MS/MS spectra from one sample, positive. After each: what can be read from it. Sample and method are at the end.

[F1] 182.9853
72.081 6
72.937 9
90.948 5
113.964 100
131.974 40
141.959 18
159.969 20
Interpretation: Likely inorganic or metal-containing ion. Confidence 0.80. Retention time: 126 s.

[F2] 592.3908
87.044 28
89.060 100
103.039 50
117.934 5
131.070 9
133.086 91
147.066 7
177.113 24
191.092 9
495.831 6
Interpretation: C26H58NO13+; most likely C26H54O13 as [M+NH4]+. No structure assigned. Class: Organooxygen compounds. Confidence 0.73. Retention time: 127 s.
Ranked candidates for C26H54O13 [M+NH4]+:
  CCOCCOCCOCCOCCOCCOCCOCCOCCOCCOCCOCCOCCO: 0.30
  OCCOCCOCCOCCOCCOCCCCOCCOCCOCCOCCOCCOCCO: 0.05
  not listed: 0.65
Peak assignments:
  87.044: C4H7O2+
  89.060: C4H9O2+
  103.039: C4H7O3+
  131.070: C6H11O3+
  133.086: C6H13O3+
  147.066: C6H11O4+
  177.113: C8H17O4+
  191.092: C8H15O5+

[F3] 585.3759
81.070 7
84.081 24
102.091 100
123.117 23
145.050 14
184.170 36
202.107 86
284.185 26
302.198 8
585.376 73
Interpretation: Tentative composition C30H53N2O9+. Confidence 0.69. Retention time: 131 s.
Ranked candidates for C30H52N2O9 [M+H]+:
  CC1(C)CC(OC(=O)CCC(=O)OC2CC(C)(C)N(CCOC(=O)CCC(=O)O)C(C)(C)C2)CC(C)(C)N1CCO (in silico): 0.10
  not listed: 0.90
Peak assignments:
  81.070: C6H9+
  84.081: C5H10N+
  102.091: C5H12NO+
  123.117: C9H15+
  145.050: C6H9O4+
  184.170: C11H22NO+
  202.107: C9H16NO4+
  284.185: C15H26NO4+
  302.198: C15H28NO5+
  585.376: C30H53N2O9+ (precursor)

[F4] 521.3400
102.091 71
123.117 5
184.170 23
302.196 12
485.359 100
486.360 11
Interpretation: Low-mass fragments fit 123.117 C9H15+, 102.091 C5H12NO+. Retention time: 132 s.

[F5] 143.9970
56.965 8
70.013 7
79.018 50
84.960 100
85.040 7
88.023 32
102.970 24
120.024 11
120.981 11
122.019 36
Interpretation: Low-mass fragments fit 79.018 C5H3O+. Retention time: 135 s.

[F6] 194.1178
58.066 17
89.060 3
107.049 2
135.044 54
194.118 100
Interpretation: C11H16NO2+; most likely C11H16NO2 as [M]+. No structure assigned. Confidence 0.88. Retention time: 140 s.
Ranked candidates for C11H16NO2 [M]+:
  (4-carboxyphenyl)methyl-trimethylazanium, C[N+](C)(C)Cc1ccc(C(=O)O)cc1: 0.57
  (3-carboxyphenyl)methyl-trimethylazanium, C[N+](C)(C)Cc1cccc(C(=O)O)c1: 0.06
  not listed: 0.37
Peak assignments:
  58.066: C3H8N+
  107.049: C7H7O+ (loss of C4H9NO)
  135.044: C8H7O2+ (loss of C3H9N)
  194.118: C11H16NO2+ (precursor)

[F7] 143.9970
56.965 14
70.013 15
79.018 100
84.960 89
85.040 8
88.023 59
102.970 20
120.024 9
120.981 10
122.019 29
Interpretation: Low-mass fragments fit 79.018 C5H3O+. Retention time: 146 s.

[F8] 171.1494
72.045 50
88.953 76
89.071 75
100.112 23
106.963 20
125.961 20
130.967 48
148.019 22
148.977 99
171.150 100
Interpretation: C9H19N2O+; most likely C9H18N2O as [M+H]+. No structure assigned. Much of the strong signal is not assigned to this ion. Retention time: 147 s.

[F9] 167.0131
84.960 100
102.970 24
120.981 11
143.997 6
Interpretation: Likely inorganic or metal-containing ion. Confidence 0.80. Retention time: 154 s.

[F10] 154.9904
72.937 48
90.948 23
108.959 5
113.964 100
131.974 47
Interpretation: Likely inorganic or metal-containing ion. Confidence 0.80. Retention time: 155 s.

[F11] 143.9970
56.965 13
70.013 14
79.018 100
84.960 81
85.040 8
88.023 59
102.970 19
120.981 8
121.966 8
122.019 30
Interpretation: Low-mass fragments fit 79.018 C5H3O+. Retention time: 158 s.

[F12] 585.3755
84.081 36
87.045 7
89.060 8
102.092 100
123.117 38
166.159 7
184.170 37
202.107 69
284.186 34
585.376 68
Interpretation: Tentative composition C30H53N2O9+. Confidence 0.69. Retention time: 160 s.
Ranked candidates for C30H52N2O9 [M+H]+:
  CC1(C)CC(OC(=O)CCC(=O)OC2CC(C)(C)N(CCOC(=O)CCC(=O)O)C(C)(C)C2)CC(C)(C)N1CCO (in silico): 0.10
  not listed: 0.90
Peak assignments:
  84.081: C5H10N+
  87.045: C4H7O2+
  89.060: C4H9O2+
  102.092: C5H12NO+
  123.117: C9H15+
  166.159: C11H20N+
  184.170: C11H22NO+
  202.107: C9H16NO4+
  284.186: C15H26NO4+
  585.376: C30H53N2O9+ (precursor)

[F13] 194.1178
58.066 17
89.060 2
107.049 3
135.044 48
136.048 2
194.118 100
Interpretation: C11H16NO2+; most likely C11H16NO2 as [M]+. No structure assigned. Confidence 0.88. Retention time: 162 s.
Ranked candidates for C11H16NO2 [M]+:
  (4-carboxyphenyl)methyl-trimethylazanium, C[N+](C)(C)Cc1ccc(C(=O)O)cc1: 0.57
  (3-carboxyphenyl)methyl-trimethylazanium, C[N+](C)(C)Cc1cccc(C(=O)O)c1: 0.06
  not listed: 0.37
Peak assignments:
  58.066: C3H8N+
  107.049: C7H7O+ (loss of C4H9NO)
  135.044: C8H7O2+ (loss of C3H9N)
  194.118: C11H16NO2+ (precursor)

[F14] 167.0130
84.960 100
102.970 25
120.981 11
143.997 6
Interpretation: Likely inorganic or metal-containing ion. Confidence 0.80. Retention time: 166 s.

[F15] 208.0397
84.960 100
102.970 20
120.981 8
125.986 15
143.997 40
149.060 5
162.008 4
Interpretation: Probably not a sample metabolite as such: calcium adduct ion, CaC7H10N3O2+. Confidence 0.80. Retention time: 167 s.

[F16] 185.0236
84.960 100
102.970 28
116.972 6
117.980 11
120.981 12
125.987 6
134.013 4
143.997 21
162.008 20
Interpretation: Probably not a sample metabolite as such: calcium adduct ion, CaC5H9N2O3+. Confidence 0.93. Retention time: 168 s.

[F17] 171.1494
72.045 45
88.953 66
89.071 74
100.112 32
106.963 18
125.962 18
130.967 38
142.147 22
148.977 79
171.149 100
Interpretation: C9H19N2O+; most likely C9H18N2O as [M+H]+. No structure assigned. Much of the strong signal is not assigned to this ion. Retention time: 170 s.

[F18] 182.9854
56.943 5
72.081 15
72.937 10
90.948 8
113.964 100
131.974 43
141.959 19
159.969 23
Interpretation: Likely inorganic or metal-containing ion. Confidence 0.80. Retention time: 174 s.

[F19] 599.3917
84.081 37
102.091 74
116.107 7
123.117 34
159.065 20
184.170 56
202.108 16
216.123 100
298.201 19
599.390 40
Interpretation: Low-mass fragments fit 123.117 C9H15+, 116.107 C6H14NO+, 102.091 C5H12NO+, 84.081 C5H10N+. Tentative formulas, best first: C31H55N2O9+ (92% of fragment height). Retention time: 176 s.

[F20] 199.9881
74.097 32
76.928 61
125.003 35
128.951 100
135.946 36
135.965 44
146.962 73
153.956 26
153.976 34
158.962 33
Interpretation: Likely inorganic or metal-containing ion. Confidence 0.80. Retention time: 177 s.

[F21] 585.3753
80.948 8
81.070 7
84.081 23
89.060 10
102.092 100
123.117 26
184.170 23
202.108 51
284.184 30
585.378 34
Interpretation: Tentative composition C30H53N2O9+. This ion alone may not settle the call. Confidence 0.60. Retention time: 179 s.
Peak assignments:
  81.070: C6H9+
  84.081: C5H10N+
  89.060: C4H9O2+
  102.092: C5H12NO+
  123.117: C9H15+
  184.170: C11H22NO+
  202.108: C9H16NO4+
  284.184: C15H26NO4+
  585.378: C30H53N2O9+ (precursor)

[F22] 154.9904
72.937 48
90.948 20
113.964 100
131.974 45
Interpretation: Likely inorganic or metal-containing ion. Confidence 0.80. Retention time: 179 s.

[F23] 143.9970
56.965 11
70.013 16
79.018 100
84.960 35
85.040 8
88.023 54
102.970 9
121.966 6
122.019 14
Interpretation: Low-mass fragments fit 79.018 C5H3O+. Retention time: 181 s.

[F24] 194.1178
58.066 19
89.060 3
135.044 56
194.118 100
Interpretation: C11H16NO2+; most likely C11H16NO2 as [M]+. No structure assigned. Confidence 0.88. Retention time: 184 s.
Ranked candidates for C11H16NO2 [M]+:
  (4-carboxyphenyl)methyl-trimethylazanium, C[N+](C)(C)Cc1ccc(C(=O)O)cc1: 0.57
  (3-carboxyphenyl)methyl-trimethylazanium, C[N+](C)(C)Cc1cccc(C(=O)O)c1: 0.06
  not listed: 0.37
Peak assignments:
  58.066: C3H8N+
  135.044: C8H7O2+ (loss of C3H9N)
  194.118: C11H16NO2+ (precursor)

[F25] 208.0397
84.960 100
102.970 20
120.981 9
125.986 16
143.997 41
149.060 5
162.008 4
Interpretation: Probably not a sample metabolite as such: calcium adduct ion, CaC7H10N3O2+. Confidence 0.80. Retention time: 185 s.

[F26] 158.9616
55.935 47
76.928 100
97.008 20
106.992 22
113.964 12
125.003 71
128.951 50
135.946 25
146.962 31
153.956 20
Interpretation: Likely inorganic or metal-containing ion. Confidence 0.80. Retention time: 186 s.

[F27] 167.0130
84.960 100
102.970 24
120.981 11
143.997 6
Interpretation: Likely inorganic or metal-containing ion. Confidence 0.80. Retention time: 186 s.

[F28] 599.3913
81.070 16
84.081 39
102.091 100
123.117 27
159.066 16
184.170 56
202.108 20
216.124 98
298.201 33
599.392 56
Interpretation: Low-mass fragments fit 123.117 C9H15+, 102.091 C5H12NO+, 84.081 C5H10N+, 81.070 C6H9+. Tentative formulas, best first: C31H55N2O9+ (90% of fragment height). Retention time: 188 s.

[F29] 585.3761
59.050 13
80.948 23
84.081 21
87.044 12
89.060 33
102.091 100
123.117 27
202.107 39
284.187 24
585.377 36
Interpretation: Low-mass fragments fit 123.117 C9H15+, 102.091 C5H12NO+, 89.060 C4H9O2+, 87.044 C4H7O2+, 84.081 C5H10N+, 59.050 C3H7O+. Tentative formulas, best first: C30H53N2O9+ (86% of fragment height). Retention time: 189 s.

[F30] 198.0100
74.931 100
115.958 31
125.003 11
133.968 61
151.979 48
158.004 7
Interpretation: Likely inorganic or metal-containing ion. Confidence 0.80. Retention time: 190 s.

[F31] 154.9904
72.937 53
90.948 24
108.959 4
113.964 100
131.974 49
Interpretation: Likely inorganic or metal-containing ion. Confidence 0.80. Retention time: 192 s.

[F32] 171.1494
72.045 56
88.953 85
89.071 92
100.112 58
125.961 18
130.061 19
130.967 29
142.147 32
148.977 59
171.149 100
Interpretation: C9H19N2O+; most likely C9H18N2O as [M+H]+. No structure assigned. Retention time: 192 s.

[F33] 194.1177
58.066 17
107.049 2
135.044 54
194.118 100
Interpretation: C11H16NO2+; most likely C11H16NO2 as [M]+. No structure assigned. Confidence 0.88. Retention time: 194 s.
Ranked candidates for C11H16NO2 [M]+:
  (4-carboxyphenyl)methyl-trimethylazanium, C[N+](C)(C)Cc1ccc(C(=O)O)cc1: 0.57
  (3-carboxyphenyl)methyl-trimethylazanium, C[N+](C)(C)Cc1cccc(C(=O)O)c1: 0.06
  not listed: 0.37
Peak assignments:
  58.066: C3H8N+
  107.049: C7H7O+ (loss of C4H9NO)
  135.044: C8H7O2+ (loss of C3H9N)
  194.118: C11H16NO2+ (precursor)

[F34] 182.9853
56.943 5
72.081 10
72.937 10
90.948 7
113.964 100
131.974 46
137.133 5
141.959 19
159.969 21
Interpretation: Likely inorganic or metal-containing ion. Confidence 0.80. Retention time: 194 s.

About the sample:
Instrument: Q Exactive
Run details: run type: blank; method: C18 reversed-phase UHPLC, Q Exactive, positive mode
Dataset: EMP 500 Metabolomics
